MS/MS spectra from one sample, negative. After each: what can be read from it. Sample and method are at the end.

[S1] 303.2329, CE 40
[78.9797,5]
[259.2435,12] C19H31-
[303.2331,100] C20H31O2- precursor
Likely formula C20H32O2 ([M-H]-, ion C20H31O2-). A better scan would help confirm this. Confidence 0.79. Observed at 6.9 min.

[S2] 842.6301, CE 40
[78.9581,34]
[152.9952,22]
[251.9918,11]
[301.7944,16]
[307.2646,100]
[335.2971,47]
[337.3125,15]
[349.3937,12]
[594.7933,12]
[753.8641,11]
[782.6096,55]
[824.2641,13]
Likely formula C46H88NO7P ([M+HCOO]-, ion C47H89NO9P-). Observed at 7.0 min.

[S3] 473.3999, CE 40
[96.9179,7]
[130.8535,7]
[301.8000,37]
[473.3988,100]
Ion formula probably C31H53O3-. A better scan would help confirm this. Observed at 6.9 min.

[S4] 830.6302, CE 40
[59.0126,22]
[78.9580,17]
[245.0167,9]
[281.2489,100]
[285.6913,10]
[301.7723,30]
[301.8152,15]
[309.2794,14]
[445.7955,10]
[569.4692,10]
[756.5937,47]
Likely formula C44H86NO7P ([M+CH3COO]-, ion C46H89NO9P-). Observed at 6.9 min.

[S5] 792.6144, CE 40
[78.9578,17]
[87.1211,7]
[149.9477,8]
[165.7935,8]
[195.0049,8]
[255.2330,100] C16H31O2-
[274.2819,8]
[301.8074,9]
[435.4783,7]
[494.3652,10]
[651.4802,8]
[732.5924,45] C41H83NO7P-
Ion formula C43H87NO9P-; adduct and structure open. A better scan would help confirm this. Confidence 0.95. Observed at 7.0 min.

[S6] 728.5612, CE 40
[59.0125,6]
[78.9577,21]
[152.9952,4] C3H6O5P-
[279.7308,5]
[281.2485,49] C18H33O2-
[301.7922,19]
[309.2800,100] C20H37O2-
[415.9725,4]
[436.2792,5]
[694.3896,5]
[728.5610,37] C41H79NO7P- precursor
Likely formula C41H80NO7P ([M-H]-, ion C41H79NO7P-). Likely class: Glycerophospholipids. A better scan would help confirm this. Confidence 0.93. Observed at 7.0 min.

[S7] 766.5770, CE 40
[60.0726,20]
[78.9582,51] O3P-
[217.1233,23] C14H17O2-
[262.1781,22]
[301.7876,32]
[303.2347,35]
[305.2484,31] C20H33O2-
[321.2813,39]
[333.2802,100] C22H37O2-
[347.2950,62] C23H39O2-
[417.2393,28]
[645.7574,22]
[766.5720,63] C44H81NO7P- precursor
Ion formula probably C44H81NO7P-. Likely class: Glycerophospholipids. Confidence 0.74. Observed at 7.0 min.

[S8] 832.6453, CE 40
[59.0125,28]
[78.9578,18]
[168.0430,3]
[255.2331,4] C16H31O2-
[281.2486,100] C18H33O2-
[283.2639,2]
[301.7949,6]
[309.2800,31] C20H37O2-
[494.3613,5] C25H53NO6P-
[758.6074,51] C43H85NO7P-
A weak lead: PC O-36:1, C44H88NO7P, [M+CH3COO]-. Confidence 0.54. Observed at 6.9 min.

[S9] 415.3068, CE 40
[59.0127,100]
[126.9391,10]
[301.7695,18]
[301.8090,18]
Ion formula probably C23H43O6-. A better scan would help confirm this. Observed at 7.0 min.

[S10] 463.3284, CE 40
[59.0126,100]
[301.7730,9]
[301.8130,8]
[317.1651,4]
Ion formula probably C24H47O8-. A better scan would help confirm this. Observed at 7.0 min.

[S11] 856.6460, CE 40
[78.9583,16] O3P-
[301.8013,12]
[304.2030,8]
[307.2254,16]
[307.2638,100] C20H35O2-
[309.2785,11]
[335.2969,17]
[592.5023,9]
[717.6883,11]
[729.9957,11]
[782.6074,55] C45H85NO7P-
Likely the lipid PC O-38:3 (C46H88NO7P, [M+CH3COO]-). Confidence 0.84. Observed at 6.9 min.

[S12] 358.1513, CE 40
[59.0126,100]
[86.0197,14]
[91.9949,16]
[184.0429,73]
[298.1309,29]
Ion formula probably C16H24NO8-. Observed at 7.0 min.

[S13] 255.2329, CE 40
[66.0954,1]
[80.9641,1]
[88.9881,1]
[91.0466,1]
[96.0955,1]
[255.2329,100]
Ion formula probably C16H31O2-. A better scan would help confirm this. Observed at 6.9 min.

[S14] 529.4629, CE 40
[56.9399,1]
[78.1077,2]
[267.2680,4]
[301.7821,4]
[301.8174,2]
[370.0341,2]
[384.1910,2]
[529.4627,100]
Ion formula probably C35H61O3-. A better scan would help confirm this. Observed at 7.0 min.

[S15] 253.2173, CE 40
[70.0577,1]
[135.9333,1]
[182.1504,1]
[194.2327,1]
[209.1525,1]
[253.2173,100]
Ion formula probably C16H29O2-. A better scan would help confirm this. Observed at 6.9 min.

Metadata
Sample origin: Homo sapiens
Mass spectrometer: Thermo Q Exactive HF hybrid Orbitrap
Treatment: mock infection (DMEM only)
Strain: A549
Time: 4 days
Material: A549 cells
Dataset: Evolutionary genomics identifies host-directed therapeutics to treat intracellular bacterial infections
